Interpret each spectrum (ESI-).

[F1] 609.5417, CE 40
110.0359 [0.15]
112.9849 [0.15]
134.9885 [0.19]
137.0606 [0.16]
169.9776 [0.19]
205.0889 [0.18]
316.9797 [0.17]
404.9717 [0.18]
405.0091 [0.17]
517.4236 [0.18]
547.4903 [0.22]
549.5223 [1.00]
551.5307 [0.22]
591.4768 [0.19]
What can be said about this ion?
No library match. Formula: undetermined. The spectrum may be mixed. Elutes at 667 s.

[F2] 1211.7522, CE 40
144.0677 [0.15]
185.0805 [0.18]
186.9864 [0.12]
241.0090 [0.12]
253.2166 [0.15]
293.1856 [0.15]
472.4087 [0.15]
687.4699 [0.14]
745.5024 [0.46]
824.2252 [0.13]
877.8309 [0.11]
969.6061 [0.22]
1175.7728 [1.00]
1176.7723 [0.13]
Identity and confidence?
Fragments: 253.2166 C16H29O2-, 185.0805 C9H13O4-. Tentative composition C65H113O16P2-. Much of the strong signal is not assigned to this ion. The spectrum may be mixed. Elutes at 668 s.

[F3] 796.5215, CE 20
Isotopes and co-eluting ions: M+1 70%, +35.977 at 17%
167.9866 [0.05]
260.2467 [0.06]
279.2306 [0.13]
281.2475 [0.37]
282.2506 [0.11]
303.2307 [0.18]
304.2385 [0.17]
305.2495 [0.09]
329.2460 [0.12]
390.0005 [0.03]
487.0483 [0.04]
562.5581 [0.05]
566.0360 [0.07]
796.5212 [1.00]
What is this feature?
The ion is C44H76O10P-. What was isolated is the M+1 isotope of that ion. Elutes at 669 s.

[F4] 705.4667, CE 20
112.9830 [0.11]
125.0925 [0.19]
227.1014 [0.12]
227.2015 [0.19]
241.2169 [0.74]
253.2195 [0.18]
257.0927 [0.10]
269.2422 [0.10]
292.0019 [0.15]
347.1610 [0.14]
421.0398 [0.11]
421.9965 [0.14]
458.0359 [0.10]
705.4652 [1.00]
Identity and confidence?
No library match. Formula: undetermined. Elutes at 670 s.

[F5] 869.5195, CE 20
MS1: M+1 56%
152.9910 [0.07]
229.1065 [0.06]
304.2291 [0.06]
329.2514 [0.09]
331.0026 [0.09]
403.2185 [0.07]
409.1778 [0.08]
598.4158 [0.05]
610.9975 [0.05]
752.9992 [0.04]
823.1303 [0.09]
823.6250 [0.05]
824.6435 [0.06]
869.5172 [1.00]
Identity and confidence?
Peaks explained: 409.1778 C21H30O6P-, 229.1065 C11H17O5-. Tentative composition C46H78O13P-. Elutes at 670 s.

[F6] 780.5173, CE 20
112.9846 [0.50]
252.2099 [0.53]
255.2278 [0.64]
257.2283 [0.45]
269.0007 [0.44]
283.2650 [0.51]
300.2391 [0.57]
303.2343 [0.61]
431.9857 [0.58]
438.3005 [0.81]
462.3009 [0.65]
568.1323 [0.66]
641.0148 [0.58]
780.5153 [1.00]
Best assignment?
Tentative composition C43H75NO9P-. Another ion of the same compound would help confirm this. The spectrum may be mixed. Elutes at 672 s.

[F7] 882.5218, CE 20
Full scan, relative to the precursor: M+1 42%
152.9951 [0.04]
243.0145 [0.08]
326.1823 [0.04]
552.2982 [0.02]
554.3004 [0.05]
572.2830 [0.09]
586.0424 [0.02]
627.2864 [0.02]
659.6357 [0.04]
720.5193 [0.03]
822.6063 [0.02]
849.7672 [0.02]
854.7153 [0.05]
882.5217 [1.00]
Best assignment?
The ion is C47H78O13P-. What was isolated is the M+1 isotope of that ion. Elutes at 673 s.

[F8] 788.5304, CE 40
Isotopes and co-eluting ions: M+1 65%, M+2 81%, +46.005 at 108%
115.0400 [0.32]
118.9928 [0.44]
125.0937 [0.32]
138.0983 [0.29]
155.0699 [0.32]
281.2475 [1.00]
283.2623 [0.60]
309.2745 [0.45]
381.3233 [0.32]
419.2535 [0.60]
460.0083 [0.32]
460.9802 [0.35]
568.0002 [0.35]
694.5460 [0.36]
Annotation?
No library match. Formula: undetermined. Elutes at 674 s.

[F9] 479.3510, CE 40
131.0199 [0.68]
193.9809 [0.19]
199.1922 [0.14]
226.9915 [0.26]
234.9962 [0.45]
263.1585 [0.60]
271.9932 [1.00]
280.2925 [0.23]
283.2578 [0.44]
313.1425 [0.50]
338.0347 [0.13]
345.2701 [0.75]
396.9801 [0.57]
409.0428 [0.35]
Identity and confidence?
Tentative composition C25H52O6P-. Much of the strong signal is not assigned to this ion. The spectrum may be mixed. Elutes at 675 s.

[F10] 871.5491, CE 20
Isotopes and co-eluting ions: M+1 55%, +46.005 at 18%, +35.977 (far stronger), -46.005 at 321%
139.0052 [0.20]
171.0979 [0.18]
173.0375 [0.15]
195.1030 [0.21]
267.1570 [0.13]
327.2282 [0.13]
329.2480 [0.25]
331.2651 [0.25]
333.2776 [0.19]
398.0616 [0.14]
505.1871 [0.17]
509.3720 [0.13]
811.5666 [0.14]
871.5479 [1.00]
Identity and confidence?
Fragments: 329.2480 C22H33O2-, 195.1030 C11H15O3-. Tentative composition C50H80O10P-. Elutes at 676 s.

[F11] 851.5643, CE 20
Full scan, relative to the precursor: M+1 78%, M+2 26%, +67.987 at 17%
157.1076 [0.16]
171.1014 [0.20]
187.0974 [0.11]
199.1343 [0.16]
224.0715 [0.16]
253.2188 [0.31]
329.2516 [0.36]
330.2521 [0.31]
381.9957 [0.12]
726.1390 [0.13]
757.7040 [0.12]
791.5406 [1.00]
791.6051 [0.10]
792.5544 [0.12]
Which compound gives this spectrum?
The ion is C47H81NO10P-. What was isolated is the M+1 isotope of that ion. Elutes at 683 s.

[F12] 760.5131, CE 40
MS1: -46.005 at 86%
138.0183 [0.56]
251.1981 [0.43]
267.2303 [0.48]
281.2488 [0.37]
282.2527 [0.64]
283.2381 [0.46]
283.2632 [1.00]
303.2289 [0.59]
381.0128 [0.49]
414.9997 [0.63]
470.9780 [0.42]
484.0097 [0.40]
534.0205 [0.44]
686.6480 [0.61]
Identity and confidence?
Tentative composition C40H75NO10P-. A better scan would help confirm this. Much of the strong signal is not assigned to this ion. Elutes at 687 s.

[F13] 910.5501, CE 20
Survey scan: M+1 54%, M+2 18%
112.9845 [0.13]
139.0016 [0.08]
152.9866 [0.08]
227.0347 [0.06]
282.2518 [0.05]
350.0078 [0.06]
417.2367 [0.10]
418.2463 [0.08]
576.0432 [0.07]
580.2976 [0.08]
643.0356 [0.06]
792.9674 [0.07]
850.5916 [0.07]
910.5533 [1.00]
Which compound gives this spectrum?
Tentative composition C49H82O13P-. What was isolated is the M+1 isotope of that ion. Elutes at 694 s.

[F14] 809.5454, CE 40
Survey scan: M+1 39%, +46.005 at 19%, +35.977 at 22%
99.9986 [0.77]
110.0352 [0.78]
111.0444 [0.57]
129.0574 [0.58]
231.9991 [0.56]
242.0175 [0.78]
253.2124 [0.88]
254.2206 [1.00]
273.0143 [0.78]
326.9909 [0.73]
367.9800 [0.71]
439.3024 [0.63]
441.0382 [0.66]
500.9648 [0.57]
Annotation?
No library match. Formula: undetermined. Elutes at 696 s.

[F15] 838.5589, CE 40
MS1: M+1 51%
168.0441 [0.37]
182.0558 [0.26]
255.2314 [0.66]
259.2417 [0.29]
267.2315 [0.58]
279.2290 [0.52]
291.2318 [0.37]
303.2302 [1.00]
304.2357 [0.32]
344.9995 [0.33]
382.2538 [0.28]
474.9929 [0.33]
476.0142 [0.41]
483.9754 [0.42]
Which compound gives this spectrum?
Tentative composition C46H81NO10P-. A better scan would help confirm this. Much of the strong signal is not assigned to this ion. Elutes at 710 s.

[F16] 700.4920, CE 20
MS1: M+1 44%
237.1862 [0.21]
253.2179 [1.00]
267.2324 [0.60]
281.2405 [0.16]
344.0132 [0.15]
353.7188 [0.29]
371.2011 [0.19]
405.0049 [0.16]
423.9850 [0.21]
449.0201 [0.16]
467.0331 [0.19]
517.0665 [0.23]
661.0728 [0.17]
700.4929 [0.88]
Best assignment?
Fragments: 267.2324 C17H31O2-, 237.1862 C15H25O2-. Tentative composition C38H71NO8P-. Elutes at 723 s.

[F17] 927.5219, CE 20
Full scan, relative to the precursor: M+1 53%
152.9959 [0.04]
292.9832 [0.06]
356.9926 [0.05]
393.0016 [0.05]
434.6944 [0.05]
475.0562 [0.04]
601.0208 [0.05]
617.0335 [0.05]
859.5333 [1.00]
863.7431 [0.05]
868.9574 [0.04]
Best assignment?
Tentatively the lipid PI 36:3 (C45H81O13P, [M-H+HCOONa]-). Another ion of the same compound would help confirm this. Confidence 0.61. Elutes at 734 s.

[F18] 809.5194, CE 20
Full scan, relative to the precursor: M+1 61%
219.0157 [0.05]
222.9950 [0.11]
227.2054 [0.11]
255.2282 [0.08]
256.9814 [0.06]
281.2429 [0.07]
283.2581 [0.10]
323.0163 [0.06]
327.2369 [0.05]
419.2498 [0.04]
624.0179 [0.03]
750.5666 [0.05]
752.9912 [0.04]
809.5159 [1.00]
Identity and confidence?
The ion is C41H78O13P-. Elutes at 746 s.

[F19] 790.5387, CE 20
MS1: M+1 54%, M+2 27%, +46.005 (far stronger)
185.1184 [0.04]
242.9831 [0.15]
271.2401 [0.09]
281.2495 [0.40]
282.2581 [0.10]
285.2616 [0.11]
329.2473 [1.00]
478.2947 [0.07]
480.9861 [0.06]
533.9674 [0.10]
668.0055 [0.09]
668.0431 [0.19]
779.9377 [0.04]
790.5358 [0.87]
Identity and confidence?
Tentative composition C45H77NO8P-. The call may need more than this one scan. Confidence 0.73. Elutes at 747 s.

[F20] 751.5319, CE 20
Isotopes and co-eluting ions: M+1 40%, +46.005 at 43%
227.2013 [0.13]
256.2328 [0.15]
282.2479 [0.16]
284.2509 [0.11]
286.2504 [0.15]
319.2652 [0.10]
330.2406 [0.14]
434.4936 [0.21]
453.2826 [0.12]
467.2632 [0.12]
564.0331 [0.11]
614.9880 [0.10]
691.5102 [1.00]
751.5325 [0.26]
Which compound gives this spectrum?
Tentative composition C39H77NO10P-. What was isolated is the M+1 isotope of that ion. Elutes at 757 s.

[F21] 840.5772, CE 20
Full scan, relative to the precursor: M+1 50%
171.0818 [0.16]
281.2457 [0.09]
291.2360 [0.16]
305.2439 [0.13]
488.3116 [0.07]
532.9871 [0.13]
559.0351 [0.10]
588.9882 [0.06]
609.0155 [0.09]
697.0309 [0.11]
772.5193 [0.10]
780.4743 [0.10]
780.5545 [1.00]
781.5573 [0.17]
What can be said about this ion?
Assigned ions: 780.5545 C44H79NO8P-, 488.3116 C25H47NO6P-, 171.0818 C12H11O-. Tentative composition C46H83NO10P-. Elutes at 763 s.

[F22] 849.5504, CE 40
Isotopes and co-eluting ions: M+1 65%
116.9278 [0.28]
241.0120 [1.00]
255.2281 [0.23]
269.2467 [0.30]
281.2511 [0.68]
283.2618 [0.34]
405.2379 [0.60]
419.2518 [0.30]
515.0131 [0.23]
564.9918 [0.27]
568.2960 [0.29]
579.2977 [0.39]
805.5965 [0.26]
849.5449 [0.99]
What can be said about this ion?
Lipid PI 35:1 (C44H83O13P, [M-H]-); chains and positions are not fixed. Elutes at 777 s.

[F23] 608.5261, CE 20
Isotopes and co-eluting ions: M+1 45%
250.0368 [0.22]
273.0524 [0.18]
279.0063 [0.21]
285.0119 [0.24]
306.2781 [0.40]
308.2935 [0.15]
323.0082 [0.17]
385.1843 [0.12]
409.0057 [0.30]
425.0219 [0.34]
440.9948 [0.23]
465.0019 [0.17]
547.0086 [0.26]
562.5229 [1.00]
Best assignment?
The ion is C37H70NO5-. Much of the strong signal is not assigned to this ion. Elutes at 788 s.

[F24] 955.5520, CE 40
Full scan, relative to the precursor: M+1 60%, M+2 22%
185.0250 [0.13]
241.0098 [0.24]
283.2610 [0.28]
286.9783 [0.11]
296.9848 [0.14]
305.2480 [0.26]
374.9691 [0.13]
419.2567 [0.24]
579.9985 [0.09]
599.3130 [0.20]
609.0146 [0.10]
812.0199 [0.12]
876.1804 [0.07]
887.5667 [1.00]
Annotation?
The ion is C48H85NaO15P-. Another ion of the same compound would help confirm this. Elutes at 791 s.

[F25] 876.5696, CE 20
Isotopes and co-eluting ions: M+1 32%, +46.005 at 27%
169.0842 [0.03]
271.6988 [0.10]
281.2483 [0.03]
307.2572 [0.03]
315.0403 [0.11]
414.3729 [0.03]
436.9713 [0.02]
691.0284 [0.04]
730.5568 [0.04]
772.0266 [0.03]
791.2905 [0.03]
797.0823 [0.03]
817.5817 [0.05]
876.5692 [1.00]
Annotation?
Tentative composition C46H84O13P-. What was isolated is the M+1 isotope of that ion. Elutes at 795 s.

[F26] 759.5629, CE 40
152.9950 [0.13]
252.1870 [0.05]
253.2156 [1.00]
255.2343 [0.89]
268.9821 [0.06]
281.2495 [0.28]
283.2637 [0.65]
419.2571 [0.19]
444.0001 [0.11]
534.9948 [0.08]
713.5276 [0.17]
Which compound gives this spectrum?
Fragments: 283.2637 C18H35O2-, 253.2156 C16H29O2-. Tentative composition C42H79O11-. Elutes at 806 s.

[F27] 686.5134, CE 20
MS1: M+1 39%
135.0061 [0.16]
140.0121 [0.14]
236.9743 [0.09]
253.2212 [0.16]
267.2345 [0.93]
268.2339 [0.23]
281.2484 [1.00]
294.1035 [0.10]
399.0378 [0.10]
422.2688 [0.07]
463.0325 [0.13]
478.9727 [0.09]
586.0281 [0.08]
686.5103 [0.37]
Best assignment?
The ion is C38H73NO7P-. A better scan would help confirm this. Elutes at 807 s.

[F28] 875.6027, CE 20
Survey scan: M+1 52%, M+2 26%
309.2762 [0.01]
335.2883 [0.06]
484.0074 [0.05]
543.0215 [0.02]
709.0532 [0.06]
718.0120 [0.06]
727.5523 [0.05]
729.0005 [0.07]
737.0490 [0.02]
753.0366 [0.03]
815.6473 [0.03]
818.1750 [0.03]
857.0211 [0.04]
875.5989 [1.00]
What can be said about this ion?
Tentative composition C47H88O12P-. A better scan would help confirm this. Elutes at 835 s.

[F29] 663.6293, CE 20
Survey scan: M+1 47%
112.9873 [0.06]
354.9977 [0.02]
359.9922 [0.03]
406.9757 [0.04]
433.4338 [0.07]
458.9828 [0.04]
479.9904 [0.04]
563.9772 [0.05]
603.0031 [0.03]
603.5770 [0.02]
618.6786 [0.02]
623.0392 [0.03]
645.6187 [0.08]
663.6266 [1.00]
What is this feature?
Tentative composition C43H83O4-. Elutes at 846 s.

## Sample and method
Instrument: Agilent 6560 Ion Mobility
Preparation in this study: Cell lysis, methanol protein precipitation, MTBE liquid-liquid extraction with SPLASH LIPIDOMIX; hydrophobic phase analysed by reversed-phase LC-MS (Hypersil GOLD aQ) on Agilent 6560 ion mobility, negative mode.
Method: negative mode, DDA, reversed phase lipidomics
Run type: pooled QC
Sample metadata: chromatography: Reversed phase; Thermo Hypersil GOLD aQ (100 x 2.1mm,1.9um); material: Kidney
Data set: Hypertonic stress promotes intracellular lipid accumulation via glutamine anaplerosis
